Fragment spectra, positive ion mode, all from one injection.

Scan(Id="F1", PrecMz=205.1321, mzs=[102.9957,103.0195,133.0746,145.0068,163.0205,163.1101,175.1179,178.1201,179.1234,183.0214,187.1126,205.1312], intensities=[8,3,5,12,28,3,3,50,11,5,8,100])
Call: Ion formula probably C10H18N2NaO+. Another ion of the same compound would help confirm this. Retention time: 4.2 min.

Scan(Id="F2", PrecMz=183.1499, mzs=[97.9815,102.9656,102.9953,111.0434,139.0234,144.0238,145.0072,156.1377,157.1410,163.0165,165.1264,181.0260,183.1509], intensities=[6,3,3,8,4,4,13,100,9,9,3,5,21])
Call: The ion is C10H19N2O+. This scan alone may not settle the call. Retention time: 4.2 min.
Fragment ions: 156.1377: C9H18NO+ (loss of HCN); 183.1509: C10H19N2O+ (precursor)

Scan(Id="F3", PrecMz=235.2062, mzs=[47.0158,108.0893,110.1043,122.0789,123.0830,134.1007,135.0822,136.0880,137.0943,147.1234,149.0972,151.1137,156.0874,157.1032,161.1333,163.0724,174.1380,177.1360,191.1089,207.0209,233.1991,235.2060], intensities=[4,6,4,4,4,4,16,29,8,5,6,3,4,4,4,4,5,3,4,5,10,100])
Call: Ion formula probably C16H27O+. Retention time: 5.7 min.

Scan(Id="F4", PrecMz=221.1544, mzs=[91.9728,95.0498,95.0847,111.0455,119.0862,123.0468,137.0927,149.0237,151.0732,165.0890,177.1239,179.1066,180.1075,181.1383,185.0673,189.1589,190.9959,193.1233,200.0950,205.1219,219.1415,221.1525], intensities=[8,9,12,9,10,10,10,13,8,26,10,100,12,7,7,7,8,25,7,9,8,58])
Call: Ion formula probably C14H21O2+. Retention time: 5.8 min.
Fragment ions: 95.0498: C6H7O+ (loss of C8H14O); 95.0847: C7H11+ (loss of C7H10O2); 111.0455: C6H7O2+ (loss of C8H14); 119.0862: C9H11+ (loss of C5H10O2); 179.1066: C11H15O2+ (loss of C3H6); 193.1233: C12H17O2+ (loss of C2H4); 205.1219: C13H17O2+ (loss of CH4); 221.1525: C14H21O2+ (precursor)

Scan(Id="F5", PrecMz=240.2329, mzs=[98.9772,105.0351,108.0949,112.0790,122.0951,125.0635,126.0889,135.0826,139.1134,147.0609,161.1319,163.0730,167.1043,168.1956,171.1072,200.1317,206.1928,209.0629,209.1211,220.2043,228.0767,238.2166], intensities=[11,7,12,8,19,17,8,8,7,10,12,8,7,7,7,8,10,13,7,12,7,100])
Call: Ion formula probably C15H30NO+. Retention time: 6.2 min.

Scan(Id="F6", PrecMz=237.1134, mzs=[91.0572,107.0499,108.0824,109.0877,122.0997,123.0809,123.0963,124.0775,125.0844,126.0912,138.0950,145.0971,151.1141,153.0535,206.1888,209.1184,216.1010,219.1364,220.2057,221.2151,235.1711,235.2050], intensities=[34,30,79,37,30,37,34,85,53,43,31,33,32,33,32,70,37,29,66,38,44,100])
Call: Ion formula probably C13H17O4+. Another ion of the same compound would help confirm this. Much of the strong signal is not assigned to this ion. Retention time: 6.3 min.

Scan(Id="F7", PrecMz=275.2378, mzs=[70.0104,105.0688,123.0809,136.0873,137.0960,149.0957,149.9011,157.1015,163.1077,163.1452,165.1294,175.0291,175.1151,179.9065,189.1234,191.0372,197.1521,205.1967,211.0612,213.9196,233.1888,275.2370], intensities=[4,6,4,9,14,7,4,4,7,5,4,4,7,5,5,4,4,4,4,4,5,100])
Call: Ion formula probably C19H31O+. Retention time: 6.5 min.

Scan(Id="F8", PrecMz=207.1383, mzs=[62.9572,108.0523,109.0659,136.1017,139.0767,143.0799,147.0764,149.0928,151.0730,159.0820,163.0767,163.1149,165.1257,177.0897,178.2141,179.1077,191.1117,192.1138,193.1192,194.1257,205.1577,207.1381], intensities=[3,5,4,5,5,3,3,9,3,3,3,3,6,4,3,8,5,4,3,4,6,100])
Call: Ion formula probably C13H19O2+. This scan alone may not settle the call. Retention time: 6.7 min.

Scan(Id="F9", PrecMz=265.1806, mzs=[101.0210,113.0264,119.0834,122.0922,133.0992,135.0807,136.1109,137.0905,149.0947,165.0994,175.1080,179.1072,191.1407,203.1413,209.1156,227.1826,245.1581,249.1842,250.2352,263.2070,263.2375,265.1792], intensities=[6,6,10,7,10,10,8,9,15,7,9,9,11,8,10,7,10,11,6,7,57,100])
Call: Ion formula probably C16H25O3+. Retention time: 6.7 min.

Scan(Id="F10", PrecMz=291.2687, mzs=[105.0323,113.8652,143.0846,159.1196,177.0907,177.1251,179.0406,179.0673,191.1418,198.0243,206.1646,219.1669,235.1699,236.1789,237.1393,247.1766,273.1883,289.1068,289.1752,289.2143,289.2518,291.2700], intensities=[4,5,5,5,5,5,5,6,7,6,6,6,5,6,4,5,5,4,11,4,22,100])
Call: Ion formula probably C20H35O+. Retention time: 6.9 min.

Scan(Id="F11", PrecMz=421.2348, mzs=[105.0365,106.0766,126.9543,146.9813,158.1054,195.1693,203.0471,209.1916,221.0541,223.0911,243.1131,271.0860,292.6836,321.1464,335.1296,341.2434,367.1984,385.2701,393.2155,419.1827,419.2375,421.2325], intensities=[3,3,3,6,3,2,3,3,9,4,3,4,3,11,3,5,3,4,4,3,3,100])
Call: Tentatively Tri(butoxyethyl)phosphate, CCCCOCCOP(=O)(OCCOCCCC)OCCOCCCC (C18H39O7P, [M+Na]+). Class: Organic phosphoric acids and derivatives. Retention time: 7.7 min.
Fragment ions: 146.9813: C2H5NaO4P+; 209.1916: C14H25O+; 243.1131: C10H21NaO3P+ (loss of C8H18O4); 321.1464: C12H27NaO6P+ (loss of C6H12O); 341.2434: C16H38O5P+ (loss of C2HNaO2); 421.2325: C18H39NaO7P+ (precursor)
Ranked candidates for C18H39O7P [M+Na]+: 0.67 Tri(butoxyethyl)phosphate, CCCCOCCOP(=O)(OCCOCCCC)OCCOCCCC; 0.33 not listed

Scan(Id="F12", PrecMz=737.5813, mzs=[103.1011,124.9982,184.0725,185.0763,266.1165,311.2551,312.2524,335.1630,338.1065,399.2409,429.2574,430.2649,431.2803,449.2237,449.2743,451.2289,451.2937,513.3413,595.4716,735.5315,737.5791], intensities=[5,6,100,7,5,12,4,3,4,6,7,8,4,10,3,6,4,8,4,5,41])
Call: Ion formula probably C39H82N2O8P+. Retention time: 8.8 min.
Fragment ions: 184.0725: C5H15NO4P+; 311.2551: C19H35O3+; 312.2524: C18H34NO3+; 429.2574: C19H42O8P+; 431.2803: C19H44O8P+; 737.5791: C39H82N2O8P+ (precursor)

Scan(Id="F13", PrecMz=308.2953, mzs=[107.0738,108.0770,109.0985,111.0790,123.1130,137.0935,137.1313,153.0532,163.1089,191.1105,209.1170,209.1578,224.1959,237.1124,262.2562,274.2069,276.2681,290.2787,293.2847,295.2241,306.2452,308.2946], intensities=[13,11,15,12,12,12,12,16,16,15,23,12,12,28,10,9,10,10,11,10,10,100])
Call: Ion formula probably C20H38NO+. This spectrum alone may not be enough to confirm it. Retention time: 8.9 min.

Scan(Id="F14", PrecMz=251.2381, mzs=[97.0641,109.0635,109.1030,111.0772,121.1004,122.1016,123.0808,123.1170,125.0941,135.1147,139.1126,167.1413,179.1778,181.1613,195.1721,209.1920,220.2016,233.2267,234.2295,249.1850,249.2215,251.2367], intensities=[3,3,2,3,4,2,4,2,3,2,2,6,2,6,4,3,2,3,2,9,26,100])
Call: Ion formula probably C17H31O+. Retention time: 9.1 min.

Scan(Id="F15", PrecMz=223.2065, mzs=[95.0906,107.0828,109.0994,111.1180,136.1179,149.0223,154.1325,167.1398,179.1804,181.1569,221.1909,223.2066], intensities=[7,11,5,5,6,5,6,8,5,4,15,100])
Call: Ion formula probably C15H27O+. Retention time: 9.4 min.

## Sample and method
Source: Cyanobacteria
Instrument: maXis
Preparation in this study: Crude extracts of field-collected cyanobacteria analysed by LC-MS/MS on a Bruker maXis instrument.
This injection: material: field-collected marine cyanobacteria crude extract; method: maXis LC-MS/MS
Dataset: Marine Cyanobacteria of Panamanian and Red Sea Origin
Keywords: cyanobacteria
